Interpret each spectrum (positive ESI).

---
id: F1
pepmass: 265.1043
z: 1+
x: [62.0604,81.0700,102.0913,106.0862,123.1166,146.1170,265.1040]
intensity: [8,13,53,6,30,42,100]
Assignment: Fragments with one fitting formula: 146.1170 C7H16NO2+, 123.1166 C9H15+, 102.0913 C5H12NO+. Ranked ion formulas (unconfirmed): C10H21N2O2S2+ (100% of fragment height). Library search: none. It comes off at 127 s.

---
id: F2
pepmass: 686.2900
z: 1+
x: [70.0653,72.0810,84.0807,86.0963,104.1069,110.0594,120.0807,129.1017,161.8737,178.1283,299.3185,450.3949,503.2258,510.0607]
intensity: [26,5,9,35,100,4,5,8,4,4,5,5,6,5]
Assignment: Fragments with one fitting formula: 104.1069 C5H14NO+, 86.0963 C5H12N+, 70.0653 C4H8N+. Ranked ion formulas (unconfirmed): C34H44N3O12+ (78% of fragment height). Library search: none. It comes off at 166 s.

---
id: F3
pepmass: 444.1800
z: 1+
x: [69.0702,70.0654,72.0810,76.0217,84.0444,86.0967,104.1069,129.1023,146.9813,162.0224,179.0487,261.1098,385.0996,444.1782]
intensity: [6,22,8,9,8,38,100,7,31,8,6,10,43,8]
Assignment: Likely formula C19H29N3O7S ([M+H]+, ion C19H30N3O7S+). A better scan would help confirm this. It comes off at 155 s.
Structure candidates for C19H29N3O7S [M+H]+, most likely first: CCCCC=CC=CC(=O)NC(CCC(=O)NC(CS)C(=O)NCC(=O)O)C(=O)O (in silico) (0.12); not listed (0.88)

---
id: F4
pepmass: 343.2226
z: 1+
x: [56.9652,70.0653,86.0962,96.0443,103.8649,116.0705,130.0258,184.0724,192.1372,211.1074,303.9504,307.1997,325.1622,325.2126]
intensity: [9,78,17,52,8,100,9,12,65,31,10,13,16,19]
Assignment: Losses from the precursor: H2O to 325.2126. Tentative composition C17H31N2O5+. Likely class: Carboxylic acids and derivatives. It comes off at 167 s.

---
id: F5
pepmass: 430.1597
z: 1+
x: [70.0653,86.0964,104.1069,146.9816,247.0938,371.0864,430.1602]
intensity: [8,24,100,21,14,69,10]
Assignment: Losses from the precursor: C3H9N to 371.0864. Fragments with one fitting formula: 104.1069 C5H14NO+, 86.0964 C5H12N+, 70.0653 C4H8N+. Formula: undetermined. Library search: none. It comes off at 128 s.

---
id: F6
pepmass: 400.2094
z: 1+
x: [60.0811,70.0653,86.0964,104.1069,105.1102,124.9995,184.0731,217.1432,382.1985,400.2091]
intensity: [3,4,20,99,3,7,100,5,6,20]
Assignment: Tentatively the lipid LPC 8:0;O (C16H34NO8P, [M+H]+). It comes off at 132 s.

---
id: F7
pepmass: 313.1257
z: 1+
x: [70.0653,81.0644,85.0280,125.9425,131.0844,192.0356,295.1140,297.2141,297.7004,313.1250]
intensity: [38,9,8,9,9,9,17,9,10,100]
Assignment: Fragments with one fitting formula: 85.0280 C4H5O2+, 70.0653 C4H8N+. Formula: undetermined. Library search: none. It comes off at 158 s.

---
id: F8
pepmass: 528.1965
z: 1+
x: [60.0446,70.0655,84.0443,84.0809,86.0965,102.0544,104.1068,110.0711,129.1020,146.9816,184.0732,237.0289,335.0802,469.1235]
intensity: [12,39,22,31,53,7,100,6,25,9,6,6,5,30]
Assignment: Losses from the precursor: C3H9N to 469.1235. Fragments with one fitting formula: 104.1068 C5H14NO+, 86.0965 C5H12N+, 70.0655 C4H8N+. Ranked ion formulas (unconfirmed): C26H30N3O9+ (88% of fragment height). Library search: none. It comes off at 163 s.

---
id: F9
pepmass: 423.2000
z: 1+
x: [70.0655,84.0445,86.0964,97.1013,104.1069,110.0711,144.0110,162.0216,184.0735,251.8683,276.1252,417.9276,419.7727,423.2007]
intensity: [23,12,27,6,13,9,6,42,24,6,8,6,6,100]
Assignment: Fragments with one fitting formula: 104.1069 C5H14NO+, 86.0964 C5H12N+, 70.0655 C4H8N+. Formula: undetermined. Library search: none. It comes off at 163 s.

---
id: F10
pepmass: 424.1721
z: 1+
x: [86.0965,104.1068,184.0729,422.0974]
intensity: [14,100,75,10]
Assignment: Tentative composition C17H31NO9P+. Likely class: Glycerophospholipids. It comes off at 55 s.

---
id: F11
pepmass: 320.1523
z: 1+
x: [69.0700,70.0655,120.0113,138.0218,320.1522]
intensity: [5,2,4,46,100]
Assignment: Fragments with one fitting formula: 69.0700 C5H9+. Ranked ion formulas (unconfirmed): C14H26NO5S+ (80% of fragment height). The first would be C14H25NO5S as [M+H]+. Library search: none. It comes off at 158 s.

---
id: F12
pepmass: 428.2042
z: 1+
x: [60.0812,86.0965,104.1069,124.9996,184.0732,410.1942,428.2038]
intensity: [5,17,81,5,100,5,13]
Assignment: Likely the lipid LPC 9:1;O2 (C17H34NO9P, [M+H]+). It comes off at 159 s.

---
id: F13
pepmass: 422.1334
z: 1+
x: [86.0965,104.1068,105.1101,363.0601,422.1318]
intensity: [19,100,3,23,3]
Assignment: Losses from the precursor: C3H9N to 363.0601. Fragments with one fitting formula: 104.1068 C5H14NO+, 86.0965 C5H12N+. Ranked ion formulas (unconfirmed): C22H20N3O6+ (64% of fragment height). The first would be C22H19N3O6 as [M+H]+. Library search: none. It comes off at 38 s.

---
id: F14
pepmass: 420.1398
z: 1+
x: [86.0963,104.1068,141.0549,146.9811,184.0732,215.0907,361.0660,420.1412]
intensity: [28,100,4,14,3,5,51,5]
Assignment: Losses from the precursor: C3H9N to 361.0660. Fragments with one fitting formula: 104.1068 C5H14NO+, 86.0963 C5H12N+. Ranked ion formulas (unconfirmed): C19H22N3O8+ (77% of fragment height). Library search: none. It comes off at 37 s.

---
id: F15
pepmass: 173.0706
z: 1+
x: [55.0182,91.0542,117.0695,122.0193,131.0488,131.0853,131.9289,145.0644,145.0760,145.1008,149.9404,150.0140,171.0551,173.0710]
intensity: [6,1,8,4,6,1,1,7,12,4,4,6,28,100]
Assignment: Losses from the precursor: CO to 145.0760. Composition C10H9N2O+; not identified further. It comes off at 178 s.

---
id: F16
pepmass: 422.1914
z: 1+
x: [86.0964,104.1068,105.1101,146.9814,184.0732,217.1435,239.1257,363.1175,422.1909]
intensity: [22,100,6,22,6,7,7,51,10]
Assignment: Losses from the precursor: C3H9N to 363.1175. Tentatively the lipid LPC 8:0;O (C16H34NO8P, [M+Na]+). It comes off at 132 s.

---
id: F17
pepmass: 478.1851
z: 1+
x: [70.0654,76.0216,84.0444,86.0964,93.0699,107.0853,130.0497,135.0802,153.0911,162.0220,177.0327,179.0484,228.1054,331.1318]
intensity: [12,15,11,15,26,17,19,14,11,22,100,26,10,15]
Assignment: Fragments with one fitting formula: 130.0497 C5H8NO3+, 107.0853 C8H11+, 93.0699 C7H9+. Ranked ion formulas (unconfirmed): C19H32N3O9S+ (100% of fragment height). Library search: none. It comes off at 156 s.

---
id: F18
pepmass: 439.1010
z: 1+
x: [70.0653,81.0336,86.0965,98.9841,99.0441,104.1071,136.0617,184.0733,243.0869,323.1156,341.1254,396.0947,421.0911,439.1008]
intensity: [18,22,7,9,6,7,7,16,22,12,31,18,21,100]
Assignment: Losses from the precursor: H2O to 421.0911, HNCO to 396.0947, H3PO4 to 341.1254. Likely formula C17H19N4O8P ([M+H]+, ion C17H20N4O8P+). Likely class: Pteridines and derivatives. It comes off at 133 s.
Structure candidates, most likely first: Cc1cc2nc3c(O)nc(=O)nc-3n(CC(O)C(O)C3COP(=O)(O)O3)c2cc1C as [M+H]+ (0.17); flavin mononucleotide, Cc1cc2nc3c(O)nc(=O)nc-3n(CC(O)C(O)C(O)COP(=O)(O)O)c2cc1C as [M+H-H2O]+ (0.04); not listed (0.79)

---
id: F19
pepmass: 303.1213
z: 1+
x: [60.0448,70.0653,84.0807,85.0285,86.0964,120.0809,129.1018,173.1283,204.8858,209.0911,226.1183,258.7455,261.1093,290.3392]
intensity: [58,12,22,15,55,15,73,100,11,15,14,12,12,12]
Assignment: Fragments with one fitting formula: 173.1283 C8H17N2O2+, 129.1018 C6H13N2O+, 60.0448 C2H6NO+. Formula: undetermined. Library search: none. It comes off at 143 s.

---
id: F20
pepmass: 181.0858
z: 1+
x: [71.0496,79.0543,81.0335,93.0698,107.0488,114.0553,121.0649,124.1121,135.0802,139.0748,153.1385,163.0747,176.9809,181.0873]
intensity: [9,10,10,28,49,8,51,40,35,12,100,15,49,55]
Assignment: Losses from the precursor: H2O to 163.0747, C2H2O to 139.0748, CH2O2 to 135.0802, C2H4O2 to 121.0649. Fragments with one fitting formula: 135.0802 C9H11O+, 121.0649 C8H9O+, 107.0488 C7H7O+. Formula: undetermined. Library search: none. It comes off at 138 s.

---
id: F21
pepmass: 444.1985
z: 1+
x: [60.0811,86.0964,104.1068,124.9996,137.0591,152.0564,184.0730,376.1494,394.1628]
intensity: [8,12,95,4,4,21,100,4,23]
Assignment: Tentatively the lipid LPC 9:1;O3 (C17H34NO10P, [M+H]+). Another ion of the same compound would help confirm this. It comes off at 38 s.

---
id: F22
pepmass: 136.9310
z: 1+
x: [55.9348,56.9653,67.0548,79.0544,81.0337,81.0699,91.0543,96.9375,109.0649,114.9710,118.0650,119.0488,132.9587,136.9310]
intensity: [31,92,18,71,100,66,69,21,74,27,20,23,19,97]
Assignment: Losses from the precursor: HPO3 to 56.9653. Formula: undetermined. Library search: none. It comes off at 91 s.

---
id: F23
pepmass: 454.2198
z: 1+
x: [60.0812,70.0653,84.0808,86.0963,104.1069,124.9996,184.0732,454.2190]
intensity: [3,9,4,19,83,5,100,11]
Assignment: Tentatively the lipid LPC 11:2;O2 (C19H36NO9P, [M+H]+). It comes off at 153 s.

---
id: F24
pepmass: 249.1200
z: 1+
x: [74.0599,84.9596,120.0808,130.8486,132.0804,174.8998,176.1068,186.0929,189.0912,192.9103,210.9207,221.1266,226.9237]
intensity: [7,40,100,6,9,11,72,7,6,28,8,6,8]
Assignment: Fragments with one fitting formula: 120.0808 C8H10N+, 74.0599 C3H8NO+. Formula: undetermined. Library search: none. It comes off at 128 s.

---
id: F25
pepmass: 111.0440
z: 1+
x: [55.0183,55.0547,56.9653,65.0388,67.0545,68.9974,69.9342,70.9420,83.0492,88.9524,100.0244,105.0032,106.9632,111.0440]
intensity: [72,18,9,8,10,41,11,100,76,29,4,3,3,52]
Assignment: Losses from the precursor: CO to 83.0492, C3H6 to 68.9974, CO2 to 67.0545. Composition C6H7O2+; not identified further. It comes off at 89 s.

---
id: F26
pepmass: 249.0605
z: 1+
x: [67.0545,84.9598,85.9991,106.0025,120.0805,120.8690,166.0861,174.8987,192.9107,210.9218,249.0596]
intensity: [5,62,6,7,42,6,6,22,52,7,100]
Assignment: Formula: undetermined. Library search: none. It comes off at 54 s.

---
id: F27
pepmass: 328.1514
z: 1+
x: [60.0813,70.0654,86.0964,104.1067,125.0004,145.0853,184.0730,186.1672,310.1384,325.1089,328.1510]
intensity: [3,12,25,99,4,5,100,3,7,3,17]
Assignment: Tentatively the lipid LPC 4:0 (C12H26NO7P, [M+H]+). It comes off at 35 s.

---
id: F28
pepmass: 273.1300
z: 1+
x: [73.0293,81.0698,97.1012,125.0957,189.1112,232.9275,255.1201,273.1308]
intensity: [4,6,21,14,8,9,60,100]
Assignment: Losses from the precursor: H2O to 255.1201. Fragments with one fitting formula: 97.1012 C7H13+, 81.0698 C6H9+. Ranked ion formulas (unconfirmed): C11H22NaO6+ (81% of fragment height). The first would be C11H22O6 as [M+Na]+. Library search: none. It comes off at 166 s.

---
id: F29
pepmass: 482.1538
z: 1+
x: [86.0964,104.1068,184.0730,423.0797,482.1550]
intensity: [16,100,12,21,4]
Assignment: Losses from the precursor: C3H9N to 423.0797. Fragments with one fitting formula: 104.1068 C5H14NO+, 86.0964 C5H12N+. Formula: undetermined. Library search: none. It comes off at 37 s.

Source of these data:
Organism or sample type: Mus musculus
Instrument: Q Exactive
Preparation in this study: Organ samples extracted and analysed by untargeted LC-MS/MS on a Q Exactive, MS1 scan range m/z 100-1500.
Material: liver
Sex: female
Data set: ABX 3D Mouse Plates 22-28
Tags: 3DMouse
Repository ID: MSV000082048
